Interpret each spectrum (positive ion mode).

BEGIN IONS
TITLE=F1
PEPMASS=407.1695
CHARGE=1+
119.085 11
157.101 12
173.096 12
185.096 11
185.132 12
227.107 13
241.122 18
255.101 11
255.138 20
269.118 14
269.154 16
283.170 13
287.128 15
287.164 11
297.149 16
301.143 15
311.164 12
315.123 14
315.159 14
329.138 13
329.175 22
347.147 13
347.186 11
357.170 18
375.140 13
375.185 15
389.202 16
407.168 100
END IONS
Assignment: Tentative composition C21H27O8+. (p = 0.67). Eluted at 0.5 min.
Peaks:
  119.085 = C9H11+
  157.101 = C12H13+
  173.096 = C12H13O+
  185.096 = C13H13O+
  185.132 = C14H17+
  227.107 = C15H15O2+
  241.122 = C16H17O2+
  255.101 = C16H15O3+
  255.138 = C17H19O2+
  269.118 = C17H17O3+
  269.154 = C18H21O2+
  283.170 = C19H23O2+
  287.128 = C17H19O4+
  287.164 = C18H23O3+
  297.149 = C19H21O3+
  301.143 = C18H21O4+
  311.164 = C20H23O3+ (loss of CH4O5)
  315.123 = C18H19O5+ (loss of C3H8O3)
  315.159 = C19H23O4+ (loss of C2H4O4)
  329.138 = C19H21O5+ (loss of C2H6O3)
  329.175 = C20H25O4+ (loss of CH2O4)
  347.147 = C19H23O6+ (loss of C2H4O2)
  407.168 = C21H27O8+ (precursor)
Candidates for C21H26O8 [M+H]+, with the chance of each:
  0.13 Ailantinol A, COC(=O)C(C)C1CC(=O)OC2CC3C(C)=CC(=O)C(O)C3(C)C3C(=O)OCC213
  0.87 none of these

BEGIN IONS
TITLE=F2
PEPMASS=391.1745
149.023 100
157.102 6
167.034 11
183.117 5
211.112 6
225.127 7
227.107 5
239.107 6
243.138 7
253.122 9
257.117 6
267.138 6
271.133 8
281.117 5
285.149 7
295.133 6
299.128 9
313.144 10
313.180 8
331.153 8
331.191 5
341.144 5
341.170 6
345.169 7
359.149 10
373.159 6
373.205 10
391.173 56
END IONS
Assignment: Ion C21H27O7+, likely [M+H]+ of C21H26O7; structure open. (p = 0.78). Eluted at 0.5 min.
Peaks:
  149.023 = C8H5O3+
  157.102 = C12H13+
  167.034 = C8H7O4+
  183.117 = C14H15+
  211.112 = C15H15O+
  225.127 = C16H17O+
  227.107 = C15H15O2+
  239.107 = C16H15O2+
  243.138 = C16H19O2+
  253.122 = C17H17O2+
  257.117 = C16H17O3+
  267.138 = C18H19O2+
  271.133 = C17H19O3+
  281.117 = C18H17O3+
  285.149 = C18H21O3+
  295.133 = C19H19O3+ (loss of C2H8O4)
  299.128 = C18H19O4+ (loss of C3H8O3)
  313.144 = C19H21O4+ (loss of C2H6O3)
  313.180 = C20H25O3+ (loss of CH2O4)
  331.153 = C19H23O5+ (loss of C2H4O2)
  345.169 = C20H25O5+ (loss of CH2O2)
  359.149 = C20H23O6+ (loss of CH4O)
  391.173 = C21H27O7+ (precursor)

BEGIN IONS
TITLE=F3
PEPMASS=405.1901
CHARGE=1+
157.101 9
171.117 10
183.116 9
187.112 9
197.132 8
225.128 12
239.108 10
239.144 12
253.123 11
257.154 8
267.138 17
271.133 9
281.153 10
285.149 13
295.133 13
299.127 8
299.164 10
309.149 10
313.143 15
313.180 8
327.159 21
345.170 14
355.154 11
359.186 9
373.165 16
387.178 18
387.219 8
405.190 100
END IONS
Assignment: Ion C22H29O7+, likely [M+H]+ of C22H28O7; structure open. (p = 0.85). Eluted at 0.5 min.
Peaks:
  157.101 = C12H13+
  171.117 = C13H15+
  183.116 = C14H15+
  187.112 = C13H15O+
  197.132 = C15H17+
  225.128 = C16H17O+
  239.108 = C16H15O2+
  239.144 = C17H19O+
  253.123 = C17H17O2+
  257.154 = C17H21O2+
  267.138 = C18H19O2+
  271.133 = C17H19O3+
  281.153 = C19H21O2+
  285.149 = C18H21O3+
  295.133 = C19H19O3+
  299.127 = C18H19O4+
  299.164 = C19H23O3+
  309.149 = C20H21O3+ (loss of C2H8O4)
  313.143 = C19H21O4+ (loss of C3H8O3)
  313.180 = C20H25O3+ (loss of C2H4O4)
  327.159 = C20H23O4+ (loss of C2H6O3)
  345.170 = C20H25O5+ (loss of C2H4O2)
  355.154 = C21H23O5+ (loss of CH6O2)
  359.186 = C21H27O5+ (loss of CH2O2)
  373.165 = C21H25O6+ (loss of CH4O)
  405.190 = C22H29O7+ (precursor)

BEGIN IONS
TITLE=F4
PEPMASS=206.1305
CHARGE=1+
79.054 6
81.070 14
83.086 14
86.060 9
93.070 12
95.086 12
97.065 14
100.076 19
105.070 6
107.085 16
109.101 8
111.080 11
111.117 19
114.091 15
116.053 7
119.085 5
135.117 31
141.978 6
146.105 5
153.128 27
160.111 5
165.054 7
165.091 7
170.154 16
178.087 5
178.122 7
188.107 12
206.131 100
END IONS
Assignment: Tentative composition C10H21ClNO+. (p = 0.80). Eluted at 0.6 min.
Peaks:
  79.054 = C6H7+
  81.070 = C6H9+
  83.086 = C6H11+
  86.060 = C4H8NO+
  93.070 = C7H9+
  95.086 = C7H11+
  97.065 = C6H9O+
  100.076 = C5H10NO+
  107.085 = C8H11+ (loss of C2H10ClNO)
  109.101 = C8H13+ (loss of C2H8ClNO)
  111.080 = C7H11O+ (loss of C3H10ClN)
  111.117 = C8H15+ (loss of C2H6ClNO)
  114.091 = C6H12NO+ (loss of C4H9Cl)
  170.154 = C10H20NO+ (loss of HCl)
  206.131 = C10H21ClNO+ (precursor)

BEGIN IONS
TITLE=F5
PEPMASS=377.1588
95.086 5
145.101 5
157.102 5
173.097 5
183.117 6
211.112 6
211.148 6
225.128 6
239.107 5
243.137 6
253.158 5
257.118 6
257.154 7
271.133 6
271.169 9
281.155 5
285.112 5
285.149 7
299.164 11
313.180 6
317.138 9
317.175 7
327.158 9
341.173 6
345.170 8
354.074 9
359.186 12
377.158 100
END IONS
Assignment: Tentative composition C20H25O7+. (p = 0.52). Eluted at 0.6 min.
Peaks:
  95.086 = C7H11+
  145.101 = C11H13+
  157.102 = C12H13+
  173.097 = C12H13O+
  183.117 = C14H15+
  211.112 = C15H15O+
  211.148 = C16H19+
  225.128 = C16H17O+
  239.107 = C16H15O2+
  243.137 = C16H19O2+
  253.158 = C18H21O+
  257.154 = C17H21O2+
  271.133 = C17H19O3+
  271.169 = C18H23O2+
  281.155 = C19H21O2+ (loss of CH4O5)
  285.112 = C17H17O4+ (loss of C3H8O3)
  285.149 = C18H21O3+ (loss of C2H4O4)
  299.164 = C19H23O3+ (loss of CH2O4)
  317.138 = C18H21O5+ (loss of C2H4O2)
  377.158 = C20H25O7+ (precursor)

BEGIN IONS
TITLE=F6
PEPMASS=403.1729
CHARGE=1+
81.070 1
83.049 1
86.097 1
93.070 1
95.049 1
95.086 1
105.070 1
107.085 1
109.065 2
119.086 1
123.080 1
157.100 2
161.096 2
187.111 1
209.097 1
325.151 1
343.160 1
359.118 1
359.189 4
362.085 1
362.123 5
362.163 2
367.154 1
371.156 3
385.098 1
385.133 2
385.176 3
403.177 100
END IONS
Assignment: Fragments with one fitting formula: 119.086 C9H11+, 109.065 C7H9O+, 107.085 C8H11+, 105.070 C8H9+, 95.086 C7H11+, 95.049 C6H7O+, 93.070 C7H9+, 86.097 C5H12N+, 83.049 C5H7O+, 81.070 C6H9+. No formula scored well. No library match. Eluted at 0.7 min.

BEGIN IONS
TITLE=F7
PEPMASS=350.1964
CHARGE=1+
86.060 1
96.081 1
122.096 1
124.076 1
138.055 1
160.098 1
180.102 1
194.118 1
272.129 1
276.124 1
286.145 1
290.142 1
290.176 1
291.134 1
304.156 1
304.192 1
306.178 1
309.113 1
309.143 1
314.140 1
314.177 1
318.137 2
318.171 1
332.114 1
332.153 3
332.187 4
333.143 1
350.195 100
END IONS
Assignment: Tentative composition C19H28NO5+. Eluted at 0.7 min.

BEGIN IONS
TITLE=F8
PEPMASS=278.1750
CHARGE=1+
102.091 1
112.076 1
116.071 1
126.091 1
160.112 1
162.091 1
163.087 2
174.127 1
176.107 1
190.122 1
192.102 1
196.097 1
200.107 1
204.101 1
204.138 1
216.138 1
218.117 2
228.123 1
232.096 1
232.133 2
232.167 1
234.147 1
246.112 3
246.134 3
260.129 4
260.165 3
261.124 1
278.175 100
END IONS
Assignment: Tentative composition C16H24NO3+. (p = 0.89). Eluted at 0.7 min.
Peaks:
  102.091 = C5H12NO+
  112.076 = C6H10NO+
  116.071 = C5H10NO2+
  126.091 = C7H12NO+
  160.112 = C11H14N+
  162.091 = C10H12NO+
  174.127 = C12H16N+
  176.107 = C11H14NO+
  190.122 = C12H16NO+ (loss of C4H8O2)
  192.102 = C11H14NO2+ (loss of C5H10O)
  196.097 = C10H14NO3+ (loss of C6H10)
  200.107 = C13H14NO+ (loss of C3H10O2)
  204.101 = C12H14NO2+ (loss of C4H10O)
  204.138 = C13H18NO+ (loss of C3H6O2)
  216.138 = C14H18NO+ (loss of C2H6O2)
  218.117 = C13H16NO2+ (loss of C3H8O)
  232.133 = C14H18NO2+ (loss of C2H6O)
  260.165 = C16H22NO2+ (loss of H2O)
  278.175 = C16H24NO3+ (precursor)

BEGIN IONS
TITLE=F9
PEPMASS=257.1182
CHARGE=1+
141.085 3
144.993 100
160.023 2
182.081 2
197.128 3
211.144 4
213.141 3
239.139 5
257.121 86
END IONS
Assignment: Probably not a sample metabolite as such: calcium adduct ion, CaC13H22ONa+. (p = 0.74). Eluted at 0.7 min.

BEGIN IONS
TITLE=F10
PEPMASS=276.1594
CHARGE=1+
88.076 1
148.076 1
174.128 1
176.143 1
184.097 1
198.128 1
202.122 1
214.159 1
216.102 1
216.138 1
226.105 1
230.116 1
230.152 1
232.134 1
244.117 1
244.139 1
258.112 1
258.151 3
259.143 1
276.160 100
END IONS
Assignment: Tentative composition C16H22NO3+. The call may need more than this one scan. Eluted at 0.7 min.

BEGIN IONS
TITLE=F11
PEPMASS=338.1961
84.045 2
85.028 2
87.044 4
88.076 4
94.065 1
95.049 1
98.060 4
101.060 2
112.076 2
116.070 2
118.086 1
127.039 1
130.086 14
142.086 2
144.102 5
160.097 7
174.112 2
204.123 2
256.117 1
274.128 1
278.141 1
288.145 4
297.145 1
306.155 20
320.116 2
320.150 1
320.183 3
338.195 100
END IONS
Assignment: Tentative composition C18H28NO5+. (p = 0.69). Eluted at 0.7 min.
Peaks:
  84.045 = C4H6NO+
  85.028 = C4H5O2+
  87.044 = C4H7O2+
  88.076 = C4H10NO+
  94.065 = C6H8N+
  95.049 = C6H7O+
  98.060 = C5H8NO+
  101.060 = C5H9O2+
  112.076 = C6H10NO+
  116.070 = C5H10NO2+
  118.086 = C5H12NO2+
  127.039 = C6H7O3+
  130.086 = C6H12NO2+
  142.086 = C7H12NO2+
  144.102 = C7H14NO2+
  160.097 = C7H14NO3+
  174.112 = C8H16NO3+
  204.123 = C9H18NO4+
  256.117 = C12H18NO5+ (loss of C6H10)
  338.195 = C18H28NO5+ (precursor)
Candidates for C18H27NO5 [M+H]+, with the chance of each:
  0.24 Propanidid, CCCOC(=O)Cc1ccc(OCC(=O)N(CC)CC)c(OC)c1
  0.03 COc1cc(CCC(=O)NCC2COCC(OC)C2O)ccc1C
  0.73 none of these

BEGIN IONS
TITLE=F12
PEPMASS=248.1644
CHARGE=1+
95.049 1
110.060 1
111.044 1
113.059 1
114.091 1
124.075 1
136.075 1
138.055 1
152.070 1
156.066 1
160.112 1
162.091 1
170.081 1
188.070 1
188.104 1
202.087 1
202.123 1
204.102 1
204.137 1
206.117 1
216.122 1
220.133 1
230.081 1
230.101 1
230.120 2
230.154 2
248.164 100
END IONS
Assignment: Tentative composition C15H22NO2+. (p = 0.89). Eluted at 0.7 min.
Peaks:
  95.049 = C6H7O+
  110.060 = C6H8NO+
  111.044 = C6H7O2+
  113.059 = C6H9O2+
  114.091 = C6H12NO+
  124.075 = C7H10NO+
  136.075 = C8H10NO+
  138.055 = C7H8NO2+
  152.070 = C8H10NO2+ (loss of C7H12)
  160.112 = C11H14N+ (loss of C4H8O2)
  162.091 = C10H12NO+ (loss of C5H10O)
  202.123 = C13H16NO+ (loss of C2H6O)
  204.102 = C12H14NO2+ (loss of C3H8)
  204.137 = C13H18NO+ (loss of C2H4O)
  206.117 = C12H16NO2+ (loss of C3H6)
  220.133 = C13H18NO2+ (loss of C2H4)
  230.154 = C15H20NO+ (loss of H2O)
  248.164 = C15H22NO2+ (precursor)

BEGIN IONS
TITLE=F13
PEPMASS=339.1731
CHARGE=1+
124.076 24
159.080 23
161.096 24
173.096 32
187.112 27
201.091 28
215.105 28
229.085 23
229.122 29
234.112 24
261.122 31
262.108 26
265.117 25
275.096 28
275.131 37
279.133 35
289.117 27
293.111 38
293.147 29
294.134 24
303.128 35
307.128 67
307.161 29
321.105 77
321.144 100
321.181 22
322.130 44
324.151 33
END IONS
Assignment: Fragments with one fitting formula: 124.076 C7H10NO+. No formula scored well. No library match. Eluted at 0.8 min.

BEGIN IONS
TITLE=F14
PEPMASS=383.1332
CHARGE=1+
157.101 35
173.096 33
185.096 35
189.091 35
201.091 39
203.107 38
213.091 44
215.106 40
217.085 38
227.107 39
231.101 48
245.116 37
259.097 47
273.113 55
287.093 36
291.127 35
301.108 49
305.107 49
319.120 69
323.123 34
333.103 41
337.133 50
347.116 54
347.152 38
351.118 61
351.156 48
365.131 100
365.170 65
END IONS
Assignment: Composition C18H23O9+; not identified further. Another ion of the same compound would help confirm this. (p = 0.97). Eluted at 0.8 min.
Peaks:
  157.101 = C12H13+
  173.096 = C12H13O+
  185.096 = C13H13O+
  189.091 = C12H13O2+
  201.091 = C13H13O2+
  203.107 = C13H15O2+
  213.091 = C14H13O2+
  215.106 = C14H15O2+
  217.085 = C13H13O3+
  227.107 = C15H15O2+
  231.101 = C14H15O3+
  259.097 = C15H15O4+
  273.113 = C16H17O4+
  301.108 = C17H17O5+ (loss of CH6O4)

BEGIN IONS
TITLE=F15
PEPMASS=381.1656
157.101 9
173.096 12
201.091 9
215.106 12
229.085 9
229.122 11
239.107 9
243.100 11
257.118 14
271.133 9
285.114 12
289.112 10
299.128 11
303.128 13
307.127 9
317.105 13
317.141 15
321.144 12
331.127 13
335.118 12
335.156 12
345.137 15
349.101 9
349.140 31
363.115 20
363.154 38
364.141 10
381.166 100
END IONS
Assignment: Tentative composition C18H25N2O7+. The call may need more than this one scan. (p = 0.55). Eluted at 0.8 min.
Peaks:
  157.101 = C12H13+
  173.096 = C12H13O+
  201.091 = C13H13O2+
  215.106 = C14H15O2+
  229.085 = C14H13O3+
  229.122 = C15H17O2+
  239.107 = C16H15O2+
  257.118 = C16H17O3+
  271.133 = C17H19O3+
  321.144 = C16H21N2O5+ (loss of C2H4O2)
  349.140 = C17H21N2O6+ (loss of CH4O)
  363.154 = C18H23N2O6+ (loss of H2O)
  381.166 = C18H25N2O7+ (precursor)

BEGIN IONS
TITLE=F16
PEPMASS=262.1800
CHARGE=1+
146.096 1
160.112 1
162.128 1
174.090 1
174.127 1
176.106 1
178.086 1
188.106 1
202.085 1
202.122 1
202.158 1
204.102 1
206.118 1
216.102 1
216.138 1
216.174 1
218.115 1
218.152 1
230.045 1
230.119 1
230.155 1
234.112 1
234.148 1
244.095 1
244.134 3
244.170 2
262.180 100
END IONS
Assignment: Composition C16H24NO2+; not identified further. (p = 0.99). Eluted at 0.8 min.
Peaks:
  146.096 = C10H12N+
  160.112 = C11H14N+
  162.128 = C11H16N+
  174.090 = C11H12NO+ (loss of C5H12O)
  174.127 = C12H16N+ (loss of C4H8O2)
  176.106 = C11H14NO+ (loss of C5H10O)
  178.086 = C10H12NO2+ (loss of C6H12)
  202.122 = C13H16NO+ (loss of C3H8O)
  202.158 = C14H20N+ (loss of C2H4O2)
  204.102 = C12H14NO2+ (loss of C4H10)
  206.118 = C12H16NO2+ (loss of C4H8)
  216.138 = C14H18NO+ (loss of C2H6O)
  216.174 = C15H22N+ (loss of CH2O2)
  234.148 = C14H20NO2+ (loss of C2H4)
  244.170 = C16H22NO+ (loss of H2O)
  262.180 = C16H24NO2+ (precursor)

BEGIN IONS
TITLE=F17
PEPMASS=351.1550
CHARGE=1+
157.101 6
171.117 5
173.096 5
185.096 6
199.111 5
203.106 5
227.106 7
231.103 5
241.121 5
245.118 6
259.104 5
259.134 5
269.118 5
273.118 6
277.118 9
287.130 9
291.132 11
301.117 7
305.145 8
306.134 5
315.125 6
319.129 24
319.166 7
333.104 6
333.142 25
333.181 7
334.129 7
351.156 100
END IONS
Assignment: Tentative composition C17H23N2O6+. (p = 0.75). Eluted at 0.8 min.
Peaks:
  157.101 = C12H13+
  171.117 = C13H15+
  173.096 = C12H13O+
  185.096 = C13H13O+
  199.111 = C14H15O+
  203.106 = C13H15O2+
  227.106 = C15H15O2+
  245.118 = C15H17O3+
  259.104 = C11H17NO6+•
  277.118 = C14H17N2O4+ (loss of C3H6O2)
  306.134 = C16H20NO5+ (loss of CH3NO)
  319.129 = C16H19N2O5+ (loss of CH4O)
  334.129 = C17H20NO6+ (loss of NH3)
  351.156 = C17H23N2O6+ (precursor)

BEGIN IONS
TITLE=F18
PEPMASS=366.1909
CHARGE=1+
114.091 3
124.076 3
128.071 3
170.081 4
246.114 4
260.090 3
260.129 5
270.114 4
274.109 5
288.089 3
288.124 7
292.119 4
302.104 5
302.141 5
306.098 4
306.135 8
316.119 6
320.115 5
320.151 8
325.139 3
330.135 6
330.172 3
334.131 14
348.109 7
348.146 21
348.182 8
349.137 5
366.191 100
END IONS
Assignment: Fragments with one fitting formula: 128.071 C6H10NO2+, 124.076 C7H10NO+, 114.091 C6H12NO+. No formula scored well. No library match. Eluted at 0.8 min.

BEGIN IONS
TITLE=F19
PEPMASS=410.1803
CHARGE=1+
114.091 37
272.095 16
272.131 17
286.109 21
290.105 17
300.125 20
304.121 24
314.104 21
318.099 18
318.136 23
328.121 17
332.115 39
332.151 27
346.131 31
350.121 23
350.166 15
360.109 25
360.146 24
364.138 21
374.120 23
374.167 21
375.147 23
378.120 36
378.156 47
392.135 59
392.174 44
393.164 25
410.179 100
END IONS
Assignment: Composition C20H28NO8+; not identified further. A better scan would help confirm this. Eluted at 0.8 min.

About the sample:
Source given for the study: environmental samples
Instrument: Q Exactive
Sample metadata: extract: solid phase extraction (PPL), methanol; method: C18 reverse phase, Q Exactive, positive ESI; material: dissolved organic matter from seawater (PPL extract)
Data set: Lab ETNP 2017 and 2018
Repository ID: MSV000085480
